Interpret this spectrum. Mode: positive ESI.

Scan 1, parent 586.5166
(55.0545 8%) (C4H7+), (62.0602 28%) (C2H8NO+), (67.0542 12%) (C5H7+), (69.0698 8%) (C5H9+), (81.0697 13%) (C6H9+), (93.0698 4%) (C7H9+), (95.0853 10%) (C7H11+), (98.0598 12%) (C5H8NO+), (306.2784 100%) (C20H36NO+), (324.2888 32%) (C20H38NO2+), (586.5146 38%) (C38H68NO3+ precursor)
C38H68NO3+; most likely C38H67NO3 as [M+H]+. No structure assigned. A better scan would help confirm this. Elutes at 4.0 min.
Ranked candidates for C38H67NO3 [M+H]+: CCCCCC=CCC=CCCCCCCCC(=O)NCCOC(=O)CCCCCCCC=CCC=CCCCCC (in silico), p=0.12; CCCCCC=CCC=CCCCCCCCC(=O)N(CCO)C(=O)CCCCCCCC=CCC=CCCCCC, p=0.10; something else, p=0.78

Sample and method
Species: Mus musculus
Instrument: Q Exactive
Study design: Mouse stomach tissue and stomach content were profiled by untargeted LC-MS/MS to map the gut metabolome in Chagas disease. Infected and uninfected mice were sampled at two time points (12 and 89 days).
Health: Chagas disease (infected)
Stomach position: right
Material: stomach tissue
Method: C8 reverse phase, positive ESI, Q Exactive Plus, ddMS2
Time: 89 days
Project: Mice GIMap Stomach Positive
MassIVE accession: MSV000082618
